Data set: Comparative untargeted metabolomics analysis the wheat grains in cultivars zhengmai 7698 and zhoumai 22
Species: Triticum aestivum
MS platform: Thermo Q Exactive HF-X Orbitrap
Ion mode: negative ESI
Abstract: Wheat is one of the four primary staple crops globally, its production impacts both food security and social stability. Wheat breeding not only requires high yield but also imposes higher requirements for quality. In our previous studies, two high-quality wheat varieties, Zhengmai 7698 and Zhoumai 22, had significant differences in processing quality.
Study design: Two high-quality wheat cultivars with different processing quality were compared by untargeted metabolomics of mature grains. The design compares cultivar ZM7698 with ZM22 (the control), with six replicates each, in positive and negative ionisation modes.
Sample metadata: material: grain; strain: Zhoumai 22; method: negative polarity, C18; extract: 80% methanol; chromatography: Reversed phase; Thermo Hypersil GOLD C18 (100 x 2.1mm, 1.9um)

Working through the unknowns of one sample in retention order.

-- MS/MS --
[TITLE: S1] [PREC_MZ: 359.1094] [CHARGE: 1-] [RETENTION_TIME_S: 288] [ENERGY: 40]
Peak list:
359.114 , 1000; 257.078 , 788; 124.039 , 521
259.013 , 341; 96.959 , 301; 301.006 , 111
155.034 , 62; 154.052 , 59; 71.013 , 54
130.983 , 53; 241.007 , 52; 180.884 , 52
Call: No confident match or formula.

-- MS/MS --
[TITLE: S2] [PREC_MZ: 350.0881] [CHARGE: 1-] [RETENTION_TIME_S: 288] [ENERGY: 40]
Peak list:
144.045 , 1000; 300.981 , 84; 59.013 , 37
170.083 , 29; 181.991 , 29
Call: Ion formula probably C16H16NO8-.

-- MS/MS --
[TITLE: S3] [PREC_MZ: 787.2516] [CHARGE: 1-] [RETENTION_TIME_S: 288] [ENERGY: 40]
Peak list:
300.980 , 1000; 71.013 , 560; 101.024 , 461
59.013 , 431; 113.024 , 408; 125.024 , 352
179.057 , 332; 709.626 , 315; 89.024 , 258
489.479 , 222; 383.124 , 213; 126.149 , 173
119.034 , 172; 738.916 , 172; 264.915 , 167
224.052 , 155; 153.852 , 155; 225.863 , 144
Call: Ion formula probably C31H47O23-.

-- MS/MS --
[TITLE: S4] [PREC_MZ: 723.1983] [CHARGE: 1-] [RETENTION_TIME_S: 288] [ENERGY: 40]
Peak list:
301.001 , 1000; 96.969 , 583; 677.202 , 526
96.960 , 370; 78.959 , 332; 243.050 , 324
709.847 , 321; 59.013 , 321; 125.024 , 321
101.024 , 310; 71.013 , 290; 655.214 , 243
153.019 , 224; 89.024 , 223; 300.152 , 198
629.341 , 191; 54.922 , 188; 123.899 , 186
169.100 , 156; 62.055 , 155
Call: Ion formula probably C27H40NaO21-. This ion alone may not settle the call.

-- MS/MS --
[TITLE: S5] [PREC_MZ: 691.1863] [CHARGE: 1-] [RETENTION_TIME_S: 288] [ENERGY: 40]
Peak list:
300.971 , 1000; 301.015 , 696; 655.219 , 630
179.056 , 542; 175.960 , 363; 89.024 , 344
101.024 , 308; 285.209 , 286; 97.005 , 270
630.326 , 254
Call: Ion formula probably C26H40ClO19-. This ion alone may not settle the call.

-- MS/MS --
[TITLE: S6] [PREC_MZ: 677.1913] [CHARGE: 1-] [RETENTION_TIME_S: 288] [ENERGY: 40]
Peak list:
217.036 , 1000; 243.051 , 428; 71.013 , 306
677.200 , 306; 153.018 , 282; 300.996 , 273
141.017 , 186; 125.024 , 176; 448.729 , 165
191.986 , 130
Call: Ion formula probably C26H38NaO19-. This ion alone may not settle the call.

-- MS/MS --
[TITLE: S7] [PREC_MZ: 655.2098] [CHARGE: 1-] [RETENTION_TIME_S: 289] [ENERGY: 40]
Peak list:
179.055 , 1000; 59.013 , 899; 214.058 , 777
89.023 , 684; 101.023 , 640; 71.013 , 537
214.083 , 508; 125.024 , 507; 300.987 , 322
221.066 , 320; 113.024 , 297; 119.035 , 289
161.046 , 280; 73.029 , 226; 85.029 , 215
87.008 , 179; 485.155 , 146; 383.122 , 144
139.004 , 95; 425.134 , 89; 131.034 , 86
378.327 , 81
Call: Fragments: 179.055 C6H11O6-, 59.013 C2H3O2-. Ion formula probably C26H39O19-.

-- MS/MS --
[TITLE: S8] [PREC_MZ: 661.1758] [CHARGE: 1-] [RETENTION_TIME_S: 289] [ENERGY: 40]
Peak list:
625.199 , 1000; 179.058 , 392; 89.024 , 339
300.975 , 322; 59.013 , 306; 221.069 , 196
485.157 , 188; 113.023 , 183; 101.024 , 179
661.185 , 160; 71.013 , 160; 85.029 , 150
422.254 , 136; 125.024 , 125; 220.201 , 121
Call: Ion formula probably C25H38ClO18-.

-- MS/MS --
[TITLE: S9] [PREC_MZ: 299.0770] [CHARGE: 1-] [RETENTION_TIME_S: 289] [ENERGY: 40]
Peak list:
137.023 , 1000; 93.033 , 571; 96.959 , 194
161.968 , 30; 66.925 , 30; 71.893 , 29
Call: Likely formula C13H16O8 ([M-H]-, ion C13H15O8-).

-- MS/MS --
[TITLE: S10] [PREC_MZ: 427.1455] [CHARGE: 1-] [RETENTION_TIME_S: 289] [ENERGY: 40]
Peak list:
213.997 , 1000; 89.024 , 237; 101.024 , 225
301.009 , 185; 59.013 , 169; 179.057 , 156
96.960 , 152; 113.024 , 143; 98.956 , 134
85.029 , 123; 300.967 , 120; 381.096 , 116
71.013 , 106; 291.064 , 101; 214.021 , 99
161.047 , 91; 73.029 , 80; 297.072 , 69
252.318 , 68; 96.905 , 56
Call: No annotation.

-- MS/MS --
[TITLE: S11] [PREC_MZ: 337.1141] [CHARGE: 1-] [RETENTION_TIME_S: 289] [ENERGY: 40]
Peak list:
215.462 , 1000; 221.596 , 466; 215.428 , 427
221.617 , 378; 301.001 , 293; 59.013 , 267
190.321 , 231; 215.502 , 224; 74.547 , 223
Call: The ion is C13H21O10-. This ion alone may not settle the call. Some main peaks are unassigned, so the spectrum may be mixed.

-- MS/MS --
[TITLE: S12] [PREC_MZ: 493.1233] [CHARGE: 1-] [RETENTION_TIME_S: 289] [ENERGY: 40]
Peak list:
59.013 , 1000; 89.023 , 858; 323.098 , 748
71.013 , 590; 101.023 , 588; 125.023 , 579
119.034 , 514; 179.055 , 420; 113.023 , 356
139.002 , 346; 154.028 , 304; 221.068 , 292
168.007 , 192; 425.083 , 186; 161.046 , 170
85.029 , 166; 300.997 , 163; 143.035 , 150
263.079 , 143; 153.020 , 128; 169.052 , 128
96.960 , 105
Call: No confident match or formula. The spectrum may be mixed.

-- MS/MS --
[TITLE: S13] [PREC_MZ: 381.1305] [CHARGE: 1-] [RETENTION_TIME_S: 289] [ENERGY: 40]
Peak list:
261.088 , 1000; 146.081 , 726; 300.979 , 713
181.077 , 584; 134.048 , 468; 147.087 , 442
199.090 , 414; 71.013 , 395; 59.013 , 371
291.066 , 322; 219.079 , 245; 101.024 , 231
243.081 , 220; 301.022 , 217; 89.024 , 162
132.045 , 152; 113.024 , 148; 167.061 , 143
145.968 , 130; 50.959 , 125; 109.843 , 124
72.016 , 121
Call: Not annotated. The spectrum may be mixed.

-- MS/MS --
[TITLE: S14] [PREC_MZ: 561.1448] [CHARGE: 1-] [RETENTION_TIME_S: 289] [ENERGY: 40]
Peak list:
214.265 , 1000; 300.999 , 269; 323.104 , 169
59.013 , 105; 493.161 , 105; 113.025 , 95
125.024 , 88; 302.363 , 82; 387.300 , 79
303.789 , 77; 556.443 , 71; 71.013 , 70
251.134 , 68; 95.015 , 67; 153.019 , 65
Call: No annotation.

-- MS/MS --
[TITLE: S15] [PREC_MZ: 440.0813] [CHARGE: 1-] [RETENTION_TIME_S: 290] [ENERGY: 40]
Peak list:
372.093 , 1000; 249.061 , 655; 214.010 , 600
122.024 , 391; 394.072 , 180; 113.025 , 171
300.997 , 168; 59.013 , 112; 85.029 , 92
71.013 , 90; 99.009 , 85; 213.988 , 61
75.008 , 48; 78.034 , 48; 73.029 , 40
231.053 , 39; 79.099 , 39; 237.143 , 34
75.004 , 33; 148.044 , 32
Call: Ion formula probably C16H19NNaO12-. This ion alone may not settle the call.

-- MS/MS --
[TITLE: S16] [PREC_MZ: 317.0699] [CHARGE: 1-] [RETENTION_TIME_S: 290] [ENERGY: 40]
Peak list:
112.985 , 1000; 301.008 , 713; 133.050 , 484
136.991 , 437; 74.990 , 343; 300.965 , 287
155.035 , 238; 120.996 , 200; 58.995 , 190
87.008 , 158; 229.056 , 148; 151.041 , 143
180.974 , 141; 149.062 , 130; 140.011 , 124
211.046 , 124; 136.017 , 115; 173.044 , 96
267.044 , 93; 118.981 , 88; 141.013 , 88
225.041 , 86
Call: Ion formula probably C13H15O9-. The selected precursor is its M+2 isotope peak. The spectrum may be mixed.

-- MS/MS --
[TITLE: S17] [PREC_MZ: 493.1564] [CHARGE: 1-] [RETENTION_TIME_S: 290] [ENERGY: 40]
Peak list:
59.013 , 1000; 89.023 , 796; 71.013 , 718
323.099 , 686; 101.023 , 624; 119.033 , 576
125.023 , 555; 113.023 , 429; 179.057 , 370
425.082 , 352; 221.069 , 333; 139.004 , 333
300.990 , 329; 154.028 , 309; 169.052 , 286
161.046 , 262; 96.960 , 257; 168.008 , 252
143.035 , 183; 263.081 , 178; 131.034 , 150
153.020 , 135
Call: Likely formula C20H30O14 ([M-H]-, ion C20H29O14-). A better scan would help confirm this.

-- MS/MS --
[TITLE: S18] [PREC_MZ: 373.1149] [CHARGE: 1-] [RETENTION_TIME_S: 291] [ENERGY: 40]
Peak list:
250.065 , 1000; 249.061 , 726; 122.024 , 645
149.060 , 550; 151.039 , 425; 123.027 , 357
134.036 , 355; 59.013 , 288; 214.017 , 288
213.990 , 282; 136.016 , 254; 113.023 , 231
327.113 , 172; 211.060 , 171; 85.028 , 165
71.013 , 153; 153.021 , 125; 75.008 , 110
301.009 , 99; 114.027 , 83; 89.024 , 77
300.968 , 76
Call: Ion formula probably C16H21O10-. A better scan would help confirm this. The spectrum may be mixed.

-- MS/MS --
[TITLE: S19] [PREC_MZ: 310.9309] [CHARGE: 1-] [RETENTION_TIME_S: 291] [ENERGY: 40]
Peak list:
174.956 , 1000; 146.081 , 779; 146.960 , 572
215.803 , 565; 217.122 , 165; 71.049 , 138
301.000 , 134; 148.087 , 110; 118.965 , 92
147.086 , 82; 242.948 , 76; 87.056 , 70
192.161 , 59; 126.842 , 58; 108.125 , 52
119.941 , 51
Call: Likely inorganic or metal-containing ion. A better scan would help confirm this. The spectrum may be mixed.

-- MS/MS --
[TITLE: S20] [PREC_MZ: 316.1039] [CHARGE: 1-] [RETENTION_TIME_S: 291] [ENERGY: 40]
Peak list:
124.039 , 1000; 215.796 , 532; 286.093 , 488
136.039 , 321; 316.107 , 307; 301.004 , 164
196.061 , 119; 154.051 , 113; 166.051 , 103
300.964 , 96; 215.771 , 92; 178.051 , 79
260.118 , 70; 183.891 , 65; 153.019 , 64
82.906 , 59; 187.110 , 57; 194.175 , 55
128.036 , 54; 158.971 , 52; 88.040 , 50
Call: Likely formula C13H19NO8 ([M-H]-, ion C13H18NO8-).

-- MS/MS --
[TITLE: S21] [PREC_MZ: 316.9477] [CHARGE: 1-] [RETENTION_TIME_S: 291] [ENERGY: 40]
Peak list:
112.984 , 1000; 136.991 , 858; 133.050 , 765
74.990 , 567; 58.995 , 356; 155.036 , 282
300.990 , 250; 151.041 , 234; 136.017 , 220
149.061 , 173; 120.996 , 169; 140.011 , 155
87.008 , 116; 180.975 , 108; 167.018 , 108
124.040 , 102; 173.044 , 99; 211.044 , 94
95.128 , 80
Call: Unassigned. The spectrum may be mixed.

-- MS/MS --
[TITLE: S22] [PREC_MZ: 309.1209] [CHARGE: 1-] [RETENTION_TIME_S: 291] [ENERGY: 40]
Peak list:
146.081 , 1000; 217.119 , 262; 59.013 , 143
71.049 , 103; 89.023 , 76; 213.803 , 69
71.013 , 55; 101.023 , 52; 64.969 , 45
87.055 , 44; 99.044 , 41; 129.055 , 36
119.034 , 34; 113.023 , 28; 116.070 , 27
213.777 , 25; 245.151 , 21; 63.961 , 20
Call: Ranked ion formulas (unconfirmed): C13H17N4O5- 0.39. The spectrum may be mixed.
